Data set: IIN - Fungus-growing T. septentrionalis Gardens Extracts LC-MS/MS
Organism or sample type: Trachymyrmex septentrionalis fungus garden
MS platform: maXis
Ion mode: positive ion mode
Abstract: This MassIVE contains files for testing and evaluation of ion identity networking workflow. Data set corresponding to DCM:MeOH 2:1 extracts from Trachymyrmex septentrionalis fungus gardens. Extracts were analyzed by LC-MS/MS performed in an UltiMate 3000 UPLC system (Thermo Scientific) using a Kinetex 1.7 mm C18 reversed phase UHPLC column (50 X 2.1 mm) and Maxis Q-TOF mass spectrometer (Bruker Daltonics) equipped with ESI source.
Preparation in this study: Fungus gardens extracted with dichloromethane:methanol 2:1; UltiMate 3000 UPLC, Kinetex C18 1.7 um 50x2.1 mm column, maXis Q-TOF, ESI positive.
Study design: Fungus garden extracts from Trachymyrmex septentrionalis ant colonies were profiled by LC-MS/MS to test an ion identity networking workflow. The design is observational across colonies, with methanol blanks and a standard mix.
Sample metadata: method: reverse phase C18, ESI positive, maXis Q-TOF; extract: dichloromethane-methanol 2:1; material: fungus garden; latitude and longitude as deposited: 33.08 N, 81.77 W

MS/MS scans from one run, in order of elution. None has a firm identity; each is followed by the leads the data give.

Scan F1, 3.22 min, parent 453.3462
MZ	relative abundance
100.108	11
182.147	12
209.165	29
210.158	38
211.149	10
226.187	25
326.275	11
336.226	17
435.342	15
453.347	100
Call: Tentative composition C24H45N4O4+. This scan alone may not settle the call.

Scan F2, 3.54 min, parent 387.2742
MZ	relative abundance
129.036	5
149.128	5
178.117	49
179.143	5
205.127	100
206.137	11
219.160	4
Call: Tentative composition C20H36N4NaO2+. This scan alone may not settle the call. Some main peaks are unassigned, so the spectrum may be mixed.

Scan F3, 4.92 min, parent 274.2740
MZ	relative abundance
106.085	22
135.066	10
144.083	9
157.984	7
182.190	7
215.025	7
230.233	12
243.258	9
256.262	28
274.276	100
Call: Likely formula C16H35NO2 ([M+H]+, ion C16H36NO2+).

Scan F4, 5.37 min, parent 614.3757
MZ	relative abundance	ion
159.112	34
187.104	40
210.148	100	C12H20NO2+
228.158	42
231.171	35	C11H23N2O3+
256.130	58
269.173	38
279.164	38	C10H23N4O5+
297.177	26	C10H25N4O6+
465.270	38	C23H37N4O6+
Call: Tentative composition C29H52N5O9+. (p = 0.62).
Candidates for C29H51N5O9 [M+H]+, with the chance of each: Stephensiolide B, CCCCCCCC(=O)NC1C(=O)NC(CO)C(=O)NC(CO)C(=O)NC(C(C)C)C(=O)NC(C(C)CC)C(=O)OC1C 0.29; not listed 0.71

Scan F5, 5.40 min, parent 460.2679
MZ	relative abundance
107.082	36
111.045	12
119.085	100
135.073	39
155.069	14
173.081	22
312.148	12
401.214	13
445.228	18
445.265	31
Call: Composition C26H38NO6+; not identified further. This scan alone may not settle the call.

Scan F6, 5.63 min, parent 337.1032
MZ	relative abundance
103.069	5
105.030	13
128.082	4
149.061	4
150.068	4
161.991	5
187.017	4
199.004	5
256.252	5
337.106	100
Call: Composition C18H18NaO5+; not identified further. This scan alone may not settle the call.

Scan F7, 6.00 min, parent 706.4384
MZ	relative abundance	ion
350.670	4
434.270	4
480.266	7
480.367	3
575.346	4
593.348	23	C28H50N4NaO8+
594.357	9	C30H53NNaO9+
688.404	5
688.458	3
706.436	100	C34H61N5NaO9+ precursor
Call: Likely formula C34H61N5O9 ([M+Na]+, ion C34H61N5NaO9+). This ion alone may not settle the call. (p = 0.89)

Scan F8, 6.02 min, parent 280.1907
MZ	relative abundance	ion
111.134	4
150.089	9
152.107	7	C9H14NO+
178.118	6
195.089	15
224.096	5
224.127	100	C12H18NO3+ (C4H8 lost)
225.136	12
250.144	4	C14H20NO3+ (C2H6 lost)
280.189	65	C16H26NO3+ precursor
Call: Tentative composition C16H26NO3+. This scan alone may not settle the call. (p = 0.90).
Candidates for C16H25NO3 [M+H]+, with the chance of each: Axomadol, COc1cccc(C2(O)CC(O)CCC2CN(C)C)c1 0.11; not listed 0.89

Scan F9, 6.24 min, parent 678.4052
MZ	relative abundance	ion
266.206	2	C11H28N3O4+
347.692	4
413.205	3
480.267	8
533.323	3
579.332	19
580.334	7
634.367	5	C31H53N3NaO9+ (CH4N2 lost)
660.383	2
678.400	100	C32H57N5NaO9+ precursor
Call: Tentative composition C32H57N5NaO9+. This ion alone may not settle the call. (p = 0.64)

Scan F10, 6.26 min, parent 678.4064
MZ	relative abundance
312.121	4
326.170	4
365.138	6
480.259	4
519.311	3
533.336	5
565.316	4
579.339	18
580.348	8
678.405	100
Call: Tentative composition C32H57N5NaO9+. This ion alone may not settle the call. (p = 0.54)

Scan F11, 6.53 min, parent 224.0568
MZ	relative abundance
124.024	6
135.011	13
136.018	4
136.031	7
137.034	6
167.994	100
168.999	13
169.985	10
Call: Mass differences fit C4H8 to 167.994. Ranked ion formulas (unconfirmed): C10H10NO5+ 0.30. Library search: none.

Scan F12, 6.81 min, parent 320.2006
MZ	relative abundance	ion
97.065	14	C6H9O+
103.061	14
105.069	100	C8H9+
106.070	9
132.042	11
133.095	9
147.084	18
150.048	22
203.120	11
232.858	11
Call: Tentative composition C22H26NO+. This scan alone may not settle the call. (p = 0.81)

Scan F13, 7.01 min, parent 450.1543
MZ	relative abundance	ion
107.049	14	C7H7O+
135.081	100	C9H11O+
136.086	10
260.027	8
394.091	11	C22H20NO2S2+ (C4H8 lost)
450.154	6	C26H28NO2S2+ precursor
Call: Tentative composition C26H28NO2S2+. (p = 0.65)

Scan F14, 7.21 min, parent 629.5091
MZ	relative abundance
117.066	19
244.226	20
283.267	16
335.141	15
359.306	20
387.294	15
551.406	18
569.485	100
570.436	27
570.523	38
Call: Mass differences fit C3H9N to 570.436, C2H4O2 to 569.485. Formula: undetermined. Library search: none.

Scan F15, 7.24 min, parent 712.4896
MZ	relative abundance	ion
245.184	62
266.250	50	C17H32NO+
270.137	40
294.241	100	C18H32NO2+
312.254	56	C18H34NO3+
353.280	57	C18H42O4P+
363.274	53
381.273	64
450.300	47	C22H45NO6P+
468.303	57
Call: Tentative composition C39H71NO8P+. This scan alone may not settle the call. (p = 0.56)
